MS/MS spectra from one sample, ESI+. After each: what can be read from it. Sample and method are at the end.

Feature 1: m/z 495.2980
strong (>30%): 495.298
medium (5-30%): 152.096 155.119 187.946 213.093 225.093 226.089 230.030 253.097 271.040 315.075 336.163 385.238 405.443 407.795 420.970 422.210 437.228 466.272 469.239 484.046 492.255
The ion is C28H39N4O4+. This scan alone may not settle the call. RT 2.3 min.

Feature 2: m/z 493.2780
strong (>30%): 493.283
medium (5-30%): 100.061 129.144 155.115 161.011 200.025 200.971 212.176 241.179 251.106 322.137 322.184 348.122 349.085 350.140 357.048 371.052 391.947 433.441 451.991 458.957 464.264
Tentative composition C28H37N4O4+. This scan alone may not settle the call. RT 2.4 min.

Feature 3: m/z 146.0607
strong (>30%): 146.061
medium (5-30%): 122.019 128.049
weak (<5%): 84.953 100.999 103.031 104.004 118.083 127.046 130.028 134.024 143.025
Tentative composition C9H8NO+. Possibly formed in the source. RT 2.2 min.

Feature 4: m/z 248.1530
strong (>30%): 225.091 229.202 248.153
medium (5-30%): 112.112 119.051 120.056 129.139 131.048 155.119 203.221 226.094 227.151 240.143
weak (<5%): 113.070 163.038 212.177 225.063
Fragments with one fitting formula: 129.139 C7H17N2+, 112.112 C7H14N+. RT 2.3 min.

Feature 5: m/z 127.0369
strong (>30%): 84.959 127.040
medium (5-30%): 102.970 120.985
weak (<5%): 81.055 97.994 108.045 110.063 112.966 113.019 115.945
Likely inorganic or metal-containing ion. Estimated probability 0.80. RT 1.5 min.

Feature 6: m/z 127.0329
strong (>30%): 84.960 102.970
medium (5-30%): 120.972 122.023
Likely inorganic or metal-containing ion. This scan alone may not settle the call. Estimated probability 0.57. RT 1.3 min.

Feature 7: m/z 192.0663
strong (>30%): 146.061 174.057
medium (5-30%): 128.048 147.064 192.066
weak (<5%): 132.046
Tentatively (2-oxo-2,3-dihydro-1H-indol-3-yl)acetic acid, O=C(O)CC1C(O)=Nc2ccccc21 (C10H9NO3, [M+H]+). This scan alone may not settle the call. Estimated probability 0.56. RT 2.2 min.
Peak assignments: 146.061: C9H8NO+ (loss of CH2O2); 192.066: C10H10NO3+ (precursor)
Candidates for C10H9NO3 [M+H]+, with the chance of each: 0.56 (2-oxo-2,3-dihydro-1H-indol-3-yl)acetic acid, O=C(O)CC1C(O)=Nc2ccccc21; 0.04 5-hydroxyindole-3-acetic acid, O=C(O)Cc1c[nH]c2ccc(O)cc12; 0.40 other

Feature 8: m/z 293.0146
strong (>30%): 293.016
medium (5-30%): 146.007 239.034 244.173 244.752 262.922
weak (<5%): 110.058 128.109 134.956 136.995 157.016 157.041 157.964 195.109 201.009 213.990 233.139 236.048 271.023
Tentative composition C9H10N4NaO2S2+. This scan alone may not settle the call. RT 2.2 min.

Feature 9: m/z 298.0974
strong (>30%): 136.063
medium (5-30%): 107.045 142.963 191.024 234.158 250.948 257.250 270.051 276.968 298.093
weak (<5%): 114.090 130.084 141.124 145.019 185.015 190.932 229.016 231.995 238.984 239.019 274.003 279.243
C11H16N5O3S+; most likely C11H15N5O3S as [M+H]+. No structure assigned. This scan alone may not settle the call. Estimated probability 0.78. RT 1.1 min.
Peak assignments: 107.045: C2H7N2O3+ (loss of C9H9N3S); 191.024: C4H7N4O3S+ (loss of C7H9N)
Candidates for C11H15N5O3S [M+H]+, with the chance of each: 0.23 5'-methylthioadenosine, CSCC1OC(n2cnc3c(N)ncnc32)C(O)C1O; 0.05 CSC1C(O)C(CO)OC1n1cnc2c(N)ncnc21; 0.72 other

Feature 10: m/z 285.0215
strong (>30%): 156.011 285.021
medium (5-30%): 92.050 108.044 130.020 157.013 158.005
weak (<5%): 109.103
Likely Sulfachloropyridazine, Nc1ccc(S(=O)(=O)Nc2ccc(Cl)nn2)cc1 (C10H9ClN4O2S, [M+H]+). Class: Benzene and substituted derivatives. Estimated probability 0.86. RT 2.5 min.
Peak assignments: 92.050: C6H6N+ (loss of C4H4ClN3O2S); 108.044: C6H6NO+ (loss of C4H4ClN3OS); 156.011: C6H6NO2S+ (loss of C4H4ClN3); 285.021: C10H10ClN4O2S+ (precursor)
Candidates for C10H9ClN4O2S [M+H]+, with the chance of each: 0.86 Sulfachloropyridazine, Nc1ccc(S(=O)(=O)Nc2ccc(Cl)nn2)cc1; 0.04 Sulfaclozine, Nc1ccc(S(=O)(=O)Nc2cncc(Cl)n2)cc1; 0.10 other

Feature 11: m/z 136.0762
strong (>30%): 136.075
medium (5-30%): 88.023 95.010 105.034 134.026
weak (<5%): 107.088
The ion is C8H10NO+. RT 1.7 min.

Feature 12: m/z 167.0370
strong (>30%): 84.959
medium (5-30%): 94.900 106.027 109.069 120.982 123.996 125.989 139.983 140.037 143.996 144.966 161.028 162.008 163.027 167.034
Reads as calcium adduct ion (CaC5H9N3O+). Estimated probability 0.62. RT 1.0 min.

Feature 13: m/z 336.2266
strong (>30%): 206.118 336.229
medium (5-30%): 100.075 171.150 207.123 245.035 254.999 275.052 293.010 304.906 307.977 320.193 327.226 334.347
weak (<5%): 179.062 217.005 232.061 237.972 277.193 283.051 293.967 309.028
The ion is C18H30N3O3+. This scan alone may not settle the call. RT 1.5 min.

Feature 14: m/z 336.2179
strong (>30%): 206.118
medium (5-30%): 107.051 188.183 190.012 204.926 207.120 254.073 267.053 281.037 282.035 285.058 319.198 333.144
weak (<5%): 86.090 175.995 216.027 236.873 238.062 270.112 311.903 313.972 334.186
Tentative composition C19H30NO4+. Estimated probability 0.57. RT 1.6 min.
Peak assignments: 206.118: C12H16NO2+ (loss of C7H14O2)

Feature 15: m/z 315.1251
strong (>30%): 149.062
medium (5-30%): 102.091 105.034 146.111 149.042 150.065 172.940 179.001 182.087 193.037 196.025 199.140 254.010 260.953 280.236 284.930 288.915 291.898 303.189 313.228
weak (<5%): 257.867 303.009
Tentative composition C18H19O5+. This scan alone may not settle the call. Some main peaks are unassigned, so the spectrum may be mixed. RT 2.0 min.

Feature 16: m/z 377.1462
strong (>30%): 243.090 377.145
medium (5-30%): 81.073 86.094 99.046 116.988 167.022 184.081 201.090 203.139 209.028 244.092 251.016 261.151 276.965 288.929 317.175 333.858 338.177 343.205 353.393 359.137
Tentatively Riboflavin, Cc1cc2nc3c(=O)[nH]c(=O)nc-3n(CC(O)C(O)C(O)CO)c2cc1C (C17H20N4O6, [M+H]+). RT 2.3 min.

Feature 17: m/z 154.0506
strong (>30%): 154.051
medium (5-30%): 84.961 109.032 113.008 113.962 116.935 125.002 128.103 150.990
Tentative composition C7H8NO3+. This scan alone may not settle the call. RT 0.6 min.

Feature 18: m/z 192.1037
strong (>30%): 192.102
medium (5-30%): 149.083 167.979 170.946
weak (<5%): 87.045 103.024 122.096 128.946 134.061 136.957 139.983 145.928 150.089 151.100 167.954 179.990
Tentative composition C11H14NO2+. This scan alone may not settle the call. RT 2.1 min.

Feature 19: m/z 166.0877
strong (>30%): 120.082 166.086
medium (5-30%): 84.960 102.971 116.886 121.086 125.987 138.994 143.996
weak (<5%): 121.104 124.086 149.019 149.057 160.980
Likely Phenylalanine, NC(Cc1ccccc1)C(=O)O (C9H11NO2, [M+H]+). Class: Carboxylic acids and derivatives. This scan alone may not settle the call. Estimated probability 0.84. RT 0.5 min.
Peak assignments: 120.082: C8H10N+ phenylalanine immonium; 166.086: C9H12NO2+ (precursor)
Candidates for C9H11NO2 [M+H]+, with the chance of each: 0.84 Phenylalanine, NC(Cc1ccccc1)C(=O)O; 0.16 other

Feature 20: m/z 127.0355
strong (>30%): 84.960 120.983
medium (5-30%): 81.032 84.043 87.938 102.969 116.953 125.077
Likely inorganic or metal-containing ion. Estimated probability 0.80. RT 1.7 min.

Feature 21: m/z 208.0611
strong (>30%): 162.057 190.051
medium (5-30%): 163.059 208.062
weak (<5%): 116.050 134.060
The ion is C10H10NO4+. This scan alone may not settle the call. RT 1.5 min.

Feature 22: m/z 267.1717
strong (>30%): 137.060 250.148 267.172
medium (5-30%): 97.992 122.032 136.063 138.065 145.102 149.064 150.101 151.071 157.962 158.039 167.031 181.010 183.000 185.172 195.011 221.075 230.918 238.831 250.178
Tentative composition C14H23N2O3+. This scan alone may not settle the call. RT 1.0 min.

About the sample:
Source: Homo sapiens
Mass spectrometer: impact
Run details: material: feces; extract: ethanol-water (9:1); time: day 24; method: C18 reverse phase, ESI positive, Maxis Impact HD; clinical group: healthy
Project: Malawi Legume Study
Accession: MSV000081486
